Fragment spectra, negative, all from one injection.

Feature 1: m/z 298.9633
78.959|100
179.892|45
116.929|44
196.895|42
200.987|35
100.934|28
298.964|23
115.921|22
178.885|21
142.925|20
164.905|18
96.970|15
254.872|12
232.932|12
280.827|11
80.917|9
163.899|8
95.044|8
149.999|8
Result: Reads as inorganic or metal-containing ion. Retention 6.8 min. Energy setting: 40.

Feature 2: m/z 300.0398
300.040|100 C8H14NO9S- (precursor)
78.919|59
138.971|57 C2H3O5S-
96.960|51 HO4S-
198.992|39 C4H7O7S-
180.982|14 C4H5O6S-
78.959|9
80.965|9 HO3S-
190.850|7
229.195|5
70.059|4
79.958|4
59.014|4 C2H3O2-
Result: Composition C8H14NO9S-; not identified further. Class: Organooxygen compounds. Retention 6.8 min. Energy setting: 40.

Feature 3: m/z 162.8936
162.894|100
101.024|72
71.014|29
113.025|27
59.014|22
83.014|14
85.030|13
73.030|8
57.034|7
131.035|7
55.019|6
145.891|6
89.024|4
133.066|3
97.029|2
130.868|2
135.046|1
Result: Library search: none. No formula scored well. The spectrum may be mixed. Retention 6.8 min. Energy setting: 40.

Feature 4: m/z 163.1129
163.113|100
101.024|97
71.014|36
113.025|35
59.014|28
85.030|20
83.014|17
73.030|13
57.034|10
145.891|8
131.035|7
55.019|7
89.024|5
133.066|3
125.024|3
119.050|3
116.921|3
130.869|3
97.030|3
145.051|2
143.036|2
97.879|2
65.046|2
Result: Best ion formula, uncertain: C11H15O-. The call may need more than this one scan. The spectrum may be mixed. Retention 6.8 min. Energy setting: 40.

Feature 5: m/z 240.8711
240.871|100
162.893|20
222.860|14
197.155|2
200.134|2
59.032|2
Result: Reads as inorganic or metal-containing ion. Retention 6.8 min. Energy setting: 40.

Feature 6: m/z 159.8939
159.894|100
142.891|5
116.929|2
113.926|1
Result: Reads as inorganic or metal-containing ion. Retention 6.8 min. Energy setting: 40.

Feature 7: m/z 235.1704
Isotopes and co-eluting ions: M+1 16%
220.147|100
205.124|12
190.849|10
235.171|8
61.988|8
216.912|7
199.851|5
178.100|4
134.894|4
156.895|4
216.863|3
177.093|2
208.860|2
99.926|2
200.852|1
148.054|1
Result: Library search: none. Formula candidates: C15H23O2- 0.65. Top candidate: [M-H]- of C15H24O2. Retention 6.8 min. Energy setting: 40.

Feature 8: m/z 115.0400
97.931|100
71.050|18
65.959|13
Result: Best ion formula, uncertain: C5H7O3-. The spectrum may be mixed. Retention 6.8 min. Energy setting: 40.

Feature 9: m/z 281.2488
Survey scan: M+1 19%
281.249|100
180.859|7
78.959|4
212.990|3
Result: Composition C18H33O2-; not identified further. Retention 6.8 min. Energy setting: 40.

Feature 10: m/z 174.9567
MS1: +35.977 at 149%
156.946|100 CH3O5P2- (H2O lost)
78.959|51 O3P- metaphosphate
116.929|32
174.957|22 CH5O6P2- (precursor)
78.919|3
68.996|3
132.068|2
112.986|2
115.040|2
75.883|2
Result: Likely Medronic acid, O=P(O)(O)CP(=O)(O)O (CH6O6P2, [M-H]-). Class: Organic phosphonic acids and derivatives. Retention 6.8 min. Energy setting: 40.
Possible structures for CH6O6P2 [M-H]- (probability): Medronic acid, O=P(O)(O)CP(=O)(O)O (0.77) | [hydroxy(hydroxymethyl)phosphoryl]phosphonic acid, O=P(O)(O)P(=O)(O)CO (0.05) | none of these (0.18)

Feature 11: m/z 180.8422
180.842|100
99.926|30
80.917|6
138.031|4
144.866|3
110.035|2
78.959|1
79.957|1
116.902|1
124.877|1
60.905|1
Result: Reads as inorganic or metal-containing ion. The spectrum may be mixed. Retention 6.8 min. Energy setting: 40.

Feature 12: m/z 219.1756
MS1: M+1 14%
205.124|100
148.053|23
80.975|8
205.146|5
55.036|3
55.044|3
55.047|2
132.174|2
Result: Best ion formula, uncertain: C15H23O-. Much of the strong signal is not assigned to this ion. Retention 6.8 min. Energy setting: 40.

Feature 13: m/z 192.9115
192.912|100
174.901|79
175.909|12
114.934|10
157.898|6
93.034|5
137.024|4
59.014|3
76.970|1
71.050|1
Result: Reads as inorganic or metal-containing ion. Retention 6.8 min. Energy setting: 40.

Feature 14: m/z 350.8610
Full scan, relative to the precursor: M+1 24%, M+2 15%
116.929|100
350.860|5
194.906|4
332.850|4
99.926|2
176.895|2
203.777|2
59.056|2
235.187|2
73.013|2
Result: Reads as inorganic or metal-containing ion. Retention 6.8 min. Energy setting: 40.

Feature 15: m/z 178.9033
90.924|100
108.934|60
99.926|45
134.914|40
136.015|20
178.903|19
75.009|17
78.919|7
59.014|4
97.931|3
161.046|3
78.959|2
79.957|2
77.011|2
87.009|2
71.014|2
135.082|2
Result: Reads as inorganic or metal-containing ion. The spectrum may be mixed. Retention 6.8 min. Energy setting: 40.

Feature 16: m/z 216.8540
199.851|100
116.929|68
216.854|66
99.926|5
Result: Reads as inorganic or metal-containing ion. Retention 6.8 min. Energy setting: 40.

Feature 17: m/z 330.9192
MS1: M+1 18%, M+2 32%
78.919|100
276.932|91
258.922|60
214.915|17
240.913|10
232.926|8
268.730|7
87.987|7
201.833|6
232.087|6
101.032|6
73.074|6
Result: Reads as inorganic or metal-containing ion. Retention 6.8 min. Energy setting: 40.

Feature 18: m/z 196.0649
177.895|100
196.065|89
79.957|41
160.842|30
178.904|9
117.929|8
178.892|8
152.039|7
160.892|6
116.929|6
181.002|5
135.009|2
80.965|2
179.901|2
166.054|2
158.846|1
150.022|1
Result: Composition C6H14NO4S-; not identified further. The spectrum may be mixed. Retention 6.8 min. Energy setting: 40.

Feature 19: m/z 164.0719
147.045|100 C9H7O2- (NH3 lost)
164.074|48 C9H10NO2- (precursor)
102.028|30
72.009|29 C2H2NO2- (C7H8 lost)
78.919|14
101.024|10
114.028|10
72.017|8
120.046|8 C7H6NO- (C2H4O lost)
59.014|7 C2H3O2-
67.911|7
61.988|7
127.117|5
Result: [M-H]- of C9H11NO2; a weak lead is Phenylalanine, NC(Cc1ccccc1)C(=O)O or something close to it. Class: Carboxylic acids and derivatives. Retention 6.8 min. Energy setting: 40.
Possible structures for C9H11NO2 [M-H]- (probability): Phenylalanine, NC(Cc1ccccc1)C(=O)O (0.43) | none of these (0.57)

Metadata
Mass spectrometer: Thermo Q Exactive HF-X Orbitrap
Preparation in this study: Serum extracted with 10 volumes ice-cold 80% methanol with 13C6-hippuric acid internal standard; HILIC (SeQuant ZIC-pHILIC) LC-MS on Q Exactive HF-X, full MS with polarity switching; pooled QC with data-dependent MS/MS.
Sample metadata: run type: pooled QC; method: negative ion data-dependent MS/MS; chromatography: HILIC; SeQuant ZIC- pHILIC (150 x 2.1mm,5um); material: Blood (serum)
Title: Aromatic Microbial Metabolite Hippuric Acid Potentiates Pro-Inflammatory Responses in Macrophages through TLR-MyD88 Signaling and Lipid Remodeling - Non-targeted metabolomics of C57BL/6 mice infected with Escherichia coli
